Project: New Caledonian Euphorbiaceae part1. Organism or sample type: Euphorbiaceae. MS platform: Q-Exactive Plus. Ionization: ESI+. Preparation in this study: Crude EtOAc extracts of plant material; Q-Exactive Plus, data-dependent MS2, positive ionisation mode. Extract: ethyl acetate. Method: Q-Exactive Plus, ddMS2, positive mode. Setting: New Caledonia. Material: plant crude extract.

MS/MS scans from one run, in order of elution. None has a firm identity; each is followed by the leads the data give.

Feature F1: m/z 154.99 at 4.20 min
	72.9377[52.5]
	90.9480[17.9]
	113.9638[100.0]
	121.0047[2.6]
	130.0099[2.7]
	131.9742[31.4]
Likely inorganic or metal-containing ion.

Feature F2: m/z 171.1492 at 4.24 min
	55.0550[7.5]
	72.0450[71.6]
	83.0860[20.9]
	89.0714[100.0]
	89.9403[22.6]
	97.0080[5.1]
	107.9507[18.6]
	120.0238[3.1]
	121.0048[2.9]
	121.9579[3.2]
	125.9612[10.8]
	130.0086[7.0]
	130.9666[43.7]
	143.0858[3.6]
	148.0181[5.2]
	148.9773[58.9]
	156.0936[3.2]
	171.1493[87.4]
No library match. No formula scored well. Small ions: 89.0714 C3H9N2O+, 83.0860 C6H11+, 72.0450 C3H6NO+, 55.0550 C4H7+.

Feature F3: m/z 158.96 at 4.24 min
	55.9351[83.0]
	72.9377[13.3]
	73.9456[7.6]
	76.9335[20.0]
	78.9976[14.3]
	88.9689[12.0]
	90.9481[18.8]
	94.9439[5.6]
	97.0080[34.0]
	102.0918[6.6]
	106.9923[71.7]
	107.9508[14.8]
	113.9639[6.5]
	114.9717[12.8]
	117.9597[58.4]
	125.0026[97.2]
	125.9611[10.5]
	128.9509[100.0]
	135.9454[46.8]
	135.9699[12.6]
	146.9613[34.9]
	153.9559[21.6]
Probably not a sample metabolite as such: calcium adduct ion, CaC4H2NO2Na+.

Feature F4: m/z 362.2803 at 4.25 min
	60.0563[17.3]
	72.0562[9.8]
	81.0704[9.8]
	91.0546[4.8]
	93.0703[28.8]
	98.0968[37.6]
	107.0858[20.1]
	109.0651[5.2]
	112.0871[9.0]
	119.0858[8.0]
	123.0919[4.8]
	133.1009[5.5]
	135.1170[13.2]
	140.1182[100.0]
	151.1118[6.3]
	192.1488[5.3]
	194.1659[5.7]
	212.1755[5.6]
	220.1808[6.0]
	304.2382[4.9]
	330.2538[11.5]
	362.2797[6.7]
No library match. No formula scored well. Small ions: 140.1182 C7H14N3+, 119.0858 C9H11+, 112.0871 C5H10N3+, 109.0651 C7H9O+, 107.0858 C8H11+, 98.0968 C6H12N+, 93.0703 C7H9+, 81.0704 C6H9+.

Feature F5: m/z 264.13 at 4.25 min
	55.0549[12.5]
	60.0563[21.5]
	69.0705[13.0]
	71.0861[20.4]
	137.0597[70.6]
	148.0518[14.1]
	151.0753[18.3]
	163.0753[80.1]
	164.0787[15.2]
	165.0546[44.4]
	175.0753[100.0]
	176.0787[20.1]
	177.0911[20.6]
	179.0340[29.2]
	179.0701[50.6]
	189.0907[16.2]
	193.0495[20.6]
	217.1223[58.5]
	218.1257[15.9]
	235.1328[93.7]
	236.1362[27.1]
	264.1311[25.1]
Probably not a sample metabolite as such: calcium adduct ion, CaC10H26NO2S+.

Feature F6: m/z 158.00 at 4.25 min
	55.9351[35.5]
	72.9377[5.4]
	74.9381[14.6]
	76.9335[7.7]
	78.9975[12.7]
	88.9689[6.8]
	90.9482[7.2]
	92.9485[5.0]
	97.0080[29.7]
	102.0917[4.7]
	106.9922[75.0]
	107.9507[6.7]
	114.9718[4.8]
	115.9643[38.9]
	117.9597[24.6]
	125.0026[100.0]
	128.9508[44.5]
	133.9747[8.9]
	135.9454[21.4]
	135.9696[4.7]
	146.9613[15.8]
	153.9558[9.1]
Likely inorganic or metal-containing ion.

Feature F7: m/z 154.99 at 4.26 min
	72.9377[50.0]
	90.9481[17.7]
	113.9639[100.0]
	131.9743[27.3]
Likely inorganic or metal-containing ion.

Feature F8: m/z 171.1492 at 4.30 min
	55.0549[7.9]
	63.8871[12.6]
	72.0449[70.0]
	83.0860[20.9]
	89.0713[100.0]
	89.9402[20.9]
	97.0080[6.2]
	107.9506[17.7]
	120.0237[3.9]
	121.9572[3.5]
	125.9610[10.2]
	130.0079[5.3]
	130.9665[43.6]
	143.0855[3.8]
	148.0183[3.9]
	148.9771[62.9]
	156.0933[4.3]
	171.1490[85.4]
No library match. No formula scored well. Small ions: 89.0713 C3H9N2O+, 83.0860 C6H11+, 72.0449 C3H6NO+, 55.0549 C4H7+.

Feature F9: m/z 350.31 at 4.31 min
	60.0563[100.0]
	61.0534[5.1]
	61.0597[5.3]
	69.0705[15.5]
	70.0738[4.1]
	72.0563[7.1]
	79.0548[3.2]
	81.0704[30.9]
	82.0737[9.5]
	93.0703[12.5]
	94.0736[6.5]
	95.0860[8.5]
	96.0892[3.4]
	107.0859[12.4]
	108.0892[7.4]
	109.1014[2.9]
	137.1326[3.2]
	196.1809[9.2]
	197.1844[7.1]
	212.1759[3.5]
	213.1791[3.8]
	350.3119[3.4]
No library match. No formula scored well. Small ions: 107.0859 C8H11+, 95.0860 C7H11+, 93.0703 C7H9+, 81.0704 C6H9+, 69.0705 C5H9+.

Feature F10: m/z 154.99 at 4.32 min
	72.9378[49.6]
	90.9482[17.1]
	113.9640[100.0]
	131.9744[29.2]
Likely inorganic or metal-containing ion.

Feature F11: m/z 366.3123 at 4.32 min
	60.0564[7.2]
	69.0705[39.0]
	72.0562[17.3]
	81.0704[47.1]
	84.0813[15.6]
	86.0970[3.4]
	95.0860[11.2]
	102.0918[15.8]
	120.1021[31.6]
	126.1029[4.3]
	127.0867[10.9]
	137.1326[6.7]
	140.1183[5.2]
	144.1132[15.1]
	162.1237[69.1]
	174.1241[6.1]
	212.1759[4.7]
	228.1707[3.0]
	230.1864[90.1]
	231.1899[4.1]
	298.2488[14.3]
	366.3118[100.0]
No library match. No formula scored well. Small ions: 162.1237 C6H16N3O2+, 144.1132 C6H14N3O+, 140.1183 C7H14N3+, 137.1326 C10H17+, 127.0867 C6H11N2O+, 120.1021 C5H14NO2+, 102.0918 C5H12NO+, 95.0860 C7H11+, 84.0813 C5H10N+, 81.0704 C6H9+, 69.0705 C5H9+. Commonly read as 84.0813 (lysine or pipecolate immonium), though other structures fit.

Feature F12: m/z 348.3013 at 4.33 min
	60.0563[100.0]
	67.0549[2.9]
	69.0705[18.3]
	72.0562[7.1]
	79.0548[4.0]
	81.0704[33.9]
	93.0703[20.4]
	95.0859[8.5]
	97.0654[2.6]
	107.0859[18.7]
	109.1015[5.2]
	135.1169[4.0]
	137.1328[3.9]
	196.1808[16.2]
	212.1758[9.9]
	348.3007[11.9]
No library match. No formula scored well. Small ions: 109.1015 C8H13+, 107.0859 C8H11+, 95.0859 C7H11+, 93.0703 C7H9+, 81.0704 C6H9+, 69.0705 C5H9+.

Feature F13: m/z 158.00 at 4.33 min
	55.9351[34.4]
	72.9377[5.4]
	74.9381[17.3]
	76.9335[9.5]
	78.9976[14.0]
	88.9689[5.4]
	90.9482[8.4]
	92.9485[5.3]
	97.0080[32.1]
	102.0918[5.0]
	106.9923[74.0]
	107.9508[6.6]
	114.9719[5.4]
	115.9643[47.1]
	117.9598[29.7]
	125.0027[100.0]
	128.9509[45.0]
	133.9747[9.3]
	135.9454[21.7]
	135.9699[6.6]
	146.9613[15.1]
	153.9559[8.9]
Likely inorganic or metal-containing ion.

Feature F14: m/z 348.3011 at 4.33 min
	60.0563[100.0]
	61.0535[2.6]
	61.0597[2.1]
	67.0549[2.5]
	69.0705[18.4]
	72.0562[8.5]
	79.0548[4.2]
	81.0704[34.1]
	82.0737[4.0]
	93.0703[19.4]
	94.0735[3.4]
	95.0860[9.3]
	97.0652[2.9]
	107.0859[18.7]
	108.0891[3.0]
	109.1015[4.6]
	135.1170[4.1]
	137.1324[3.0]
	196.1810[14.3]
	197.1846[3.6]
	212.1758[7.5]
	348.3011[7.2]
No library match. No formula scored well. Small ions: 107.0859 C8H11+, 95.0860 C7H11+, 93.0703 C7H9+, 81.0704 C6H9+, 69.0705 C5H9+.

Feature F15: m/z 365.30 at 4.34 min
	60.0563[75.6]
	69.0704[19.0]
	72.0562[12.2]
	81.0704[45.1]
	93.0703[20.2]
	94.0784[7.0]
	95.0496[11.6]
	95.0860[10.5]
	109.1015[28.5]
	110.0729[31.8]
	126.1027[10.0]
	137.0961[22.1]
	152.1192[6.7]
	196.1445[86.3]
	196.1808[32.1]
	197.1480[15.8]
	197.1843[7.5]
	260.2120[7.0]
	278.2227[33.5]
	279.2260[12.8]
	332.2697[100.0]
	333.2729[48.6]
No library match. No formula scored well. Small ions: 137.0961 C9H13O+, 126.1027 C6H12N3+, 109.1015 C8H13+, 95.0860 C7H11+, 95.0496 C6H7O+, 93.0703 C7H9+, 81.0704 C6H9+, 69.0704 C5H9+.

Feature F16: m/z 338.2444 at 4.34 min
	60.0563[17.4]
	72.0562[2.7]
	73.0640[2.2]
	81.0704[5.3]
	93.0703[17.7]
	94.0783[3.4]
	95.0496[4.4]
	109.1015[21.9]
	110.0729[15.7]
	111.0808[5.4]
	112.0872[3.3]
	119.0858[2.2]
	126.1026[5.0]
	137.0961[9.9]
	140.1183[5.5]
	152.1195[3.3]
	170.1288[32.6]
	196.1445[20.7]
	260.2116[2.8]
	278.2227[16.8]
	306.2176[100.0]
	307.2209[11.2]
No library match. No formula scored well. Small ions: 170.1288 C8H16N3O+, 140.1183 C7H14N3+, 137.0961 C9H13O+, 111.0808 C7H11O+, 109.1015 C8H13+, 93.0703 C7H9+, 81.0704 C6H9+.

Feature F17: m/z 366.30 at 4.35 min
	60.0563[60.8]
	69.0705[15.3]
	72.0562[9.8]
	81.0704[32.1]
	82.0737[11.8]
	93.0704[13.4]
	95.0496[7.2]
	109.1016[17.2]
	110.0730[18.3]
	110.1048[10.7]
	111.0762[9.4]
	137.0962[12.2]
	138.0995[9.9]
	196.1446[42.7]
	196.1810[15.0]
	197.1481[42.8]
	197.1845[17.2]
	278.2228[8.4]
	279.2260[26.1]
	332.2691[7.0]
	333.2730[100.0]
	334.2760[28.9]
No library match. No formula scored well. Small ions: 137.0962 C9H13O+, 109.1016 C8H13+, 95.0496 C6H7O+, 93.0704 C7H9+, 81.0704 C6H9+, 69.0705 C5H9+.

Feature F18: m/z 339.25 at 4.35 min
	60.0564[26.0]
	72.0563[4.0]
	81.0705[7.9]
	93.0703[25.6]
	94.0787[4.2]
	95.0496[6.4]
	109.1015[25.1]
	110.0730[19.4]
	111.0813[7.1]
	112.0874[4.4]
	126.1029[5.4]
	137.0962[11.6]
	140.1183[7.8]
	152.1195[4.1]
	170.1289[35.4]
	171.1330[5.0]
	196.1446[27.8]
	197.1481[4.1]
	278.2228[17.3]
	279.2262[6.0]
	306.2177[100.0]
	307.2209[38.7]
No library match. No formula scored well. Small ions: 170.1289 C8H16N3O+, 140.1183 C7H14N3+, 137.0962 C9H13O+, 126.1029 C6H12N3+, 111.0813 C7H11O+, 109.1015 C8H13+, 95.0496 C6H7O+, 93.0703 C7H9+, 81.0705 C6H9+.

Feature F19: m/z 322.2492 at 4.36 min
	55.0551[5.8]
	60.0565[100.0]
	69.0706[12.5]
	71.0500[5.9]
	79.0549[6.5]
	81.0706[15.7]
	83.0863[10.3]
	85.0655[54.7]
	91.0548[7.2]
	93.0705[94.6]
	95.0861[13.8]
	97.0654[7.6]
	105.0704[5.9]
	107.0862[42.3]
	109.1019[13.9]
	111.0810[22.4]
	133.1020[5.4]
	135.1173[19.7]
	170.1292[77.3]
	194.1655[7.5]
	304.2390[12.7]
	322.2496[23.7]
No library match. No formula scored well. Small ions: 111.0810 C7H11O+, 109.1019 C8H13+, 107.0862 C8H11+, 105.0704 C8H9+, 97.0654 C6H9O+, 95.0861 C7H11+, 93.0705 C7H9+, 91.0548 C7H7+, 85.0655 C5H9O+, 83.0863 C6H11+, 81.0706 C6H9+, 79.0549 C6H7+, 71.0500 C4H7O+, 69.0706 C5H9+.

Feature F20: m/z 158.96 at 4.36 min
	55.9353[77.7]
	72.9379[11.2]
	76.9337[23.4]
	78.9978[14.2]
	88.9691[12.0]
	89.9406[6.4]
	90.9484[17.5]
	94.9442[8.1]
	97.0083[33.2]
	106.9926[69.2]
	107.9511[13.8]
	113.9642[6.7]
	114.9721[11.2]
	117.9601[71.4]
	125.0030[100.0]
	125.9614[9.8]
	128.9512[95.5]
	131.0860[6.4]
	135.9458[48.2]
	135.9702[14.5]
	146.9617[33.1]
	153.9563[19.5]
Probably not a sample metabolite as such: calcium adduct ion, CaC4H2NO2Na+.

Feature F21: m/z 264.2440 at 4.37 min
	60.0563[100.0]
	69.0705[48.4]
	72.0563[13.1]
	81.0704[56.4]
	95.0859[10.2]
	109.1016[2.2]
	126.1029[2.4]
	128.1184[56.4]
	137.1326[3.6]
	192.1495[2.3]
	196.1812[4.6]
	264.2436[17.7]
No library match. No formula scored well. Small ions: 128.1184 C6H14N3+, 95.0859 C7H11+, 81.0704 C6H9+, 69.0705 C5H9+.

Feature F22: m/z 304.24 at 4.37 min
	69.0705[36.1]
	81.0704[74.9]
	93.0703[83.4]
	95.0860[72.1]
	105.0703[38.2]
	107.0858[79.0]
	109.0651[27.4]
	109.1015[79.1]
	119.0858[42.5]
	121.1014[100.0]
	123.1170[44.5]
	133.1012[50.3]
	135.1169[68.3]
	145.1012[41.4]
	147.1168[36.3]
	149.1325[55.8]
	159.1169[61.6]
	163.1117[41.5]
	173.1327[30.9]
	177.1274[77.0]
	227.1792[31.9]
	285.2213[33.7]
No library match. No formula scored well. Small ions: 173.1327 C13H17+, 159.1169 C12H15+, 149.1325 C11H17+, 147.1168 C11H15+, 145.1012 C11H13+, 123.1170 C9H15+, 119.0858 C9H11+, 109.1015 C8H13+, 109.0651 C7H9O+, 107.0858 C8H11+, 105.0703 C8H9+, 95.0860 C7H11+, 93.0703 C7H9+, 81.0704 C6H9+, 69.0705 C5H9+.
